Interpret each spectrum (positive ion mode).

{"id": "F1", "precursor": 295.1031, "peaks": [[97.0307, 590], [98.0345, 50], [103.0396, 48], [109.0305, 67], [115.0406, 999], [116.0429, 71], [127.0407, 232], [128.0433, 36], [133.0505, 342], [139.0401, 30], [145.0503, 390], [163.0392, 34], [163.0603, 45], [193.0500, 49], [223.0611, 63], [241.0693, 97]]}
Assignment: Mass differences fit C6H10O5 to 133.0505, C6H12O6 to 115.0406. Formula: undetermined. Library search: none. RT 3.4 min.

{"id": "F2", "precursor": 238.1429, "peaks": [[109.0648, 83, "C7H9O+"], [136.1131, 112, "C9H14N+"], [137.0967, 44, "C9H13O+"], [148.0769, 82, "C9H10NO+ (C4H10O2 lost)"], [178.1217, 999, "C11H16NO+ (C2H4O2 lost)"], [179.1272, 118], [238.1435, 144, "C13H20NO3+ (precursor)"]]}
Assignment: C13H20NO3+; most likely C13H19NO3 as [M+H]+. No structure assigned. Estimated probability 0.86. RT 4.3 min.

{"id": "F3", "precursor": 488.2965, "peaks": [[227.1425, 33], [319.2375, 40], [337.2543, 51, "C24H33O+"], [412.2822, 66], [413.2684, 49], [430.2874, 24], [470.2834, 88], [471.2876, 35], [486.2455, 27], [488.2963, 999, "C26H43NNaO6+ (precursor)"]]}
Assignment: Tentatively glycocholic acid, CC(CCC(=O)NCC(=O)O)C1CCC2C3C(O)CC4CC(O)CCC4(C)C3CC(O)C12C (C26H43NO6, [M+Na]+). Estimated probability 0.61. RT 4.1 min.
Chance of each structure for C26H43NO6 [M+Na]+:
glycocholic acid, CC(CCC(=O)NCC(=O)O)C1CCC2C3C(O)CC4CC(O)CCC4(C)C3CC(O)C12C 61%
CC(CCC(=O)NCC(=O)O)C1CCC2C3(O)CCC4CC(O)CCC4(C)C3CC(O)C12C 4%
not listed 35%

{"id": "F4", "precursor": 576.3878, "peaks": [[114.0938, 15], [124.1124, 15, "C8H14N+"], [126.1285, 16, "C8H16N+"], [133.1013, 7, "C10H13+"], [143.0861, 7, "C11H11+"], [144.1392, 9, "C8H18NO+"], [145.0490, 11, "C6H9O4+"], [145.1021, 12, "C11H13+"], [147.1184, 7], [157.1016, 32, "C12H13+"], [159.1169, 13, "C12H15+"], [171.1154, 10], [213.1610, 6], [215.1802, 8, "C16H23+"], [251.1775, 8], [253.1943, 112, "C19H25+"], [254.1988, 16], [255.2075, 15], [271.2054, 31, "C19H27O+"], [272.2085, 6], [414.3361, 7, "C27H44NO2+"], [433.2552, 20], [434.2589, 8], [558.3770, 58, "C33H52NO6+ (H2O lost)"], [559.3803, 35], [560.3828, 10], [574.3713, 21], [576.3889, 999, "C33H54NO7+ (precursor)"]]}
Assignment: Tentatively 3beta-{O-glucopyranosyloxy}-22alphaN-spirosol-5-ene, CC1CCC2(NC1)OC1CC3C4CC=C5CC(OC6OC(CO)C(O)C(O)C6O)CCC5(C)C4CCC3(C)C1C2C or a related isomer (C33H53NO7, [M+H]+). Estimated probability 0.55. RT 3.4 min.
Chance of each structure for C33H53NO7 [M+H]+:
3beta-{O-glucopyranosyloxy}-22alphaN-spirosol-5-ene, CC1CCC2(NC1)OC1CC3C4CC=C5CC(OC6OC(CO)C(O)C(O)C6O)CCC5(C)C4CCC3(C)C1C2C 55%
not listed 45%

{"id": "F5", "precursor": 872.4978, "peaks": [[127.0392, 65, "C6H7O3+"], [145.0514, 81], [161.1306, 76], [163.0607, 71, "C6H11O5+"], [213.1626, 105, "C16H21+"], [255.2100, 169, "C19H27+"], [271.2003, 62], [273.2198, 80, "C19H29O+"], [397.3063, 71], [416.3501, 270], [417.3517, 99], [577.3707, 50, "C33H53O8+"], [854.4879, 64, "C44H72NO15+ (H2O lost)"], [872.4969, 999, "C44H74NO16+ (precursor)"]]}
Assignment: C44H74NO16+; most likely C44H73NO16 as [M+H]+. No structure assigned. Class: Steroids and steroid derivatives. Estimated probability 0.91. RT 3.6 min.
Chance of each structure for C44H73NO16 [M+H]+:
CC1CCC2(NC1)OC1CC3C4CCC5CC(OC6OC(CO)C(OC7OC(CO)C(O)C(O)C7OC7OCC(O)C(O)C7O)C(O)C6O)CCC5(C)C4CCC3(C)C1C2C 8%
CC1CCC2(NC1)OC1CC3C4CCC5CC(OC6OC(CO)C(O)C(OC7OCC(O)C(O)C7O)C6OC6OC(CO)C(O)C(O)C6O)CCC5(C)C4CCC3(C)C1C2C (in silico) 5%
not listed 87%

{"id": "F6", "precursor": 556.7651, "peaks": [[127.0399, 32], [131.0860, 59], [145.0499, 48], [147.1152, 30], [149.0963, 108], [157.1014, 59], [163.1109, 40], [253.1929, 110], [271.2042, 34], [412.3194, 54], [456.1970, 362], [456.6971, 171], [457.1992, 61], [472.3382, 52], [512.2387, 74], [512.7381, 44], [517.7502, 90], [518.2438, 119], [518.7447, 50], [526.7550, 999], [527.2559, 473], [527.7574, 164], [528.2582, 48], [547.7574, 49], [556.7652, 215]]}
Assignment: Mass differences fit CH2O to 526.7550. Low-mass fragments fit 157.1014 C12H13+, 131.0860 C10H11+. Formula: undetermined. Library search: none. RT 3.4 min.

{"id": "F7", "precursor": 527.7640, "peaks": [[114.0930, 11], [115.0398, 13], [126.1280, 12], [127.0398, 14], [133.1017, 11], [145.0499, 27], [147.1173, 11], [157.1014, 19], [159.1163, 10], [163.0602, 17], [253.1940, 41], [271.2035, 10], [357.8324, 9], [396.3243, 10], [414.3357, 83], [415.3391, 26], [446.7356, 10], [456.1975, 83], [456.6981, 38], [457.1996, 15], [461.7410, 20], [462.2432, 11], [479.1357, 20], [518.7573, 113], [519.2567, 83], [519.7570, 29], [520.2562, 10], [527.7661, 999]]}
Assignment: Low-mass fragments fit 157.1014 C12H13+, 147.1173 C11H15+, 133.1017 C10H13+, 126.1280 C8H16N+. Formula: undetermined. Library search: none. RT 3.4 min.

{"id": "F8", "precursor": 1032.5380, "peaks": [[97.0303, 31], [114.0929, 28], [115.0406, 32], [124.1129, 18, "C8H14N+"], [126.1287, 35, "C8H16N+"], [127.0400, 44, "C6H7O3+"], [133.0506, 23, "C5H9O4+"], [144.1387, 19, "C8H18NO+"], [145.0505, 110, "C6H9O4+"], [147.1172, 28, "C11H15+"], [157.1017, 33, "C12H13+"], [159.1169, 19, "C12H15+"], [163.0603, 54, "C6H11O5+"], [253.1948, 277, "C19H25+"], [254.1978, 55], [271.2049, 77, "C19H27O+"], [378.3140, 45, "C27H40N+"], [396.3254, 201, "C27H42NO+"], [397.3270, 59], [414.3366, 303, "C27H44NO2+"], [415.3389, 73], [576.3889, 126, "C33H54NO7+"], [577.3911, 40], [870.4835, 17, "C44H72NO16+"], [900.4935, 24, "C45H74NO17+"], [1014.5283, 88, "C50H80NO20+ (H2O lost)"], [1015.5307, 54], [1032.5409, 999, "C50H82NO21+ (precursor)"]]}
Assignment: Likely Dehydrotomatine, CC1CCC2(NC1)OC1CC3C4CC=C5CC(OC6OC(CO)C(OC7OC(CO)C(O)C(OC8OCC(O)C(O)C8O)C7OC7OC(CO)C(O)C(O)C7O)C(O)C6O)CCC5(C)C4CCC3(C)C1C2C or a close isomer (C50H81NO21, [M+H]+). Estimated probability 0.76. RT 3.4 min.
Chance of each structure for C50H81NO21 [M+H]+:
Dehydrotomatine, CC1CCC2(NC1)OC1CC3C4CC=C5CC(OC6OC(CO)C(OC7OC(CO)C(O)C(OC8OCC(O)C(O)C8O)C7OC7OC(CO)C(O)C(O)C7O)C(O)C6O)CCC5(C)C4CCC3(C)C1C2C 44%
not listed 56%

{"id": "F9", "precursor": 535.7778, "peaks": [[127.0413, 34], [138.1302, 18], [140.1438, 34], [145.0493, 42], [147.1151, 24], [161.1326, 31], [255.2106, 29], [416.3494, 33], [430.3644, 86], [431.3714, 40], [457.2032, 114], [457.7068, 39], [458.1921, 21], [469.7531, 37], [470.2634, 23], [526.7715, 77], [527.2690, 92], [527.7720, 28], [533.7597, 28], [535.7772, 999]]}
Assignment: Low-mass fragments fit 161.1326 C12H17+, 140.1438 C9H18N+. Formula: undetermined. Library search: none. RT 3.6 min.

{"id": "F10", "precursor": 548.3926, "peaks": [[105.0701, 20, "C8H9+"], [114.0928, 26, "C6H12NO+"], [127.0379, 48, "C6H7O3+"], [133.0509, 26, "C5H9O4+"], [145.0490, 50, "C6H9O4+"], [163.0593, 32, "C6H11O5+"], [255.2102, 146, "C19H27+"], [256.2130, 80], [273.2201, 50, "C19H29O+"], [405.2634, 38, "C24H37O5+"], [414.3308, 24], [416.3511, 144, "C27H46NO2+"], [417.3528, 37], [513.7554, 21], [519.7562, 21], [530.3797, 76], [548.3928, 999, "C32H54NO6+ (precursor)"]]}
Assignment: C32H54NO6+; most likely C32H53NO6 as [M+H]+. No structure assigned. Estimated probability 0.89. RT 3.6 min.
Chance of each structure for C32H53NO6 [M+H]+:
CC1CCC2(NC1)OC1CC3C4CCC5CC(OC6OCC(O)C(O)C6O)CCC5(C)C4CCC3(C)C1C2C (in silico) 18%
not listed 82%

{"id": "F11", "precursor": 466.3152, "peaks": [[145.1010, 54, "C11H13+"], [147.1148, 50], [157.0994, 68], [158.0809, 213, "C7H12NO3+ from *C(C)CCC(=O)NCC(=O)O"], [159.1173, 94, "C12H15+"], [161.1315, 68, "C12H17+"], [198.1124, 50, "C10H16NO3+"], [199.1494, 74, "C15H19+"], [209.1339, 76, "C16H17+"], [212.1248, 68], [213.1630, 217, "C16H21+"], [215.1818, 69], [224.1249, 49], [227.1420, 231, "C16H19O+"], [227.1777, 96], [228.1470, 97], [241.1586, 59, "C17H21O+"], [241.1956, 64, "C18H25+"], [295.2044, 52], [295.2381, 63], [318.2061, 83, "C19H28NO3+"], [319.2393, 344], [320.2426, 62], [337.2506, 638, "C24H33O+"], [338.2539, 164], [412.2843, 999, "C26H38NO3+ (3 H2O lost)"], [413.2862, 351], [430.2930, 196, "C26H40NO4+ (2 H2O lost)"]]}
Assignment: Likely glycocholic acid, CC(CCC(=O)NCC(=O)O)C1CCC2C3C(O)CC4CC(O)CCC4(C)C3CC(O)C12C (C26H43NO6, [M+H]+). Estimated probability 0.87. RT 4.2 min.
Chance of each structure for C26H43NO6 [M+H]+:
glycocholic acid, CC(CCC(=O)NCC(=O)O)C1CCC2C3C(O)CC4CC(O)CCC4(C)C3CC(O)C12C 87%
not listed 13%

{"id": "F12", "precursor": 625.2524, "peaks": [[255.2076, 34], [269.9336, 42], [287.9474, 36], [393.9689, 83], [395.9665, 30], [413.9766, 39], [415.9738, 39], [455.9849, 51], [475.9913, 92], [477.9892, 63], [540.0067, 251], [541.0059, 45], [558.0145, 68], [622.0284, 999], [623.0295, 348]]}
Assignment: Best ion formula, uncertain: C36H37N2O8+. Much of the strong signal is not assigned to this ion. RT 3.8 min.

{"id": "F13", "precursor": 430.3649, "peaks": [[161.1321, 45, "C12H17+"], [273.2211, 32, "C19H29O+"], [412.3563, 118, "C28H46NO+ (H2O lost)"], [413.3517, 30], [430.3668, 999, "C28H48NO2+ (precursor)"]]}
Assignment: Best ion formula, uncertain: C28H48NO2+. Estimated probability 0.84. RT 3.6 min.

{"id": "F14", "precursor": 1048.5660, "peaks": [[115.0356, 50], [127.0391, 53, "C6H7O3+"], [128.1088, 68], [138.1287, 57, "C9H16N+"], [145.0513, 79], [161.1329, 104, "C12H17+"], [255.2076, 164], [273.2248, 63], [430.3677, 47, "C28H48NO2+"], [1030.5558, 112, "C51H84NO20+ (H2O lost)"], [1031.5608, 94], [1048.5667, 999, "C51H86NO21+ (precursor)"]]}
Assignment: C51H86NO21+; most likely C51H85NO21 as [M+H]+. No structure assigned. A better scan would help confirm this. Estimated probability 0.86. RT 3.6 min.
Chance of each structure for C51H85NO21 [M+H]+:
CC1CCC2(OC3CC4C5CCC6CC(OC7OC(CO)C(OC8OC(CO)C(O)C(OC9OCC(O)C(O)C9O)C8OC8OC(CO)C(O)C(O)C8O)C(O)C7O)CCC6(C)C5CCC4(C)C3C2C)N(C)C1 (in silico) 10%
CC1CCC2(OC3CC4C5CCC6CC(OC7OC(CO)C(OC8OC(CO)C(O)C(O)C8OC8OCC(O)C(O)C8OC8OC(CO)C(O)C(O)C8O)C(O)C7O)CCC6(C)C5CCC4(C)C3C2C)N(C)C1 (in silico) 4%
not listed 86%

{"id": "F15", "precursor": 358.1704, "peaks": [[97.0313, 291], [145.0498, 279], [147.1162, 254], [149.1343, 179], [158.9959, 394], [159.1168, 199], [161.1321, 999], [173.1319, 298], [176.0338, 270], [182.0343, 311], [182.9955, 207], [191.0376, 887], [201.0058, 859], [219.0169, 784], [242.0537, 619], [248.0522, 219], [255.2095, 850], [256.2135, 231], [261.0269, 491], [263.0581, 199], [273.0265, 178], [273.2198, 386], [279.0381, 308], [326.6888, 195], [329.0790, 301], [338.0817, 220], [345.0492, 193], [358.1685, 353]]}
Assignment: Low-mass fragments fit 159.1168 C12H15+. Formula: undetermined. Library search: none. RT 3.5 min.

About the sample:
Organism or sample type: Solanum lycopersicum
MS platform: maXis
Material: flower
Method: maXis QTOF, C18, positive mode
Project: 3D Nightshade MaXis
Tags: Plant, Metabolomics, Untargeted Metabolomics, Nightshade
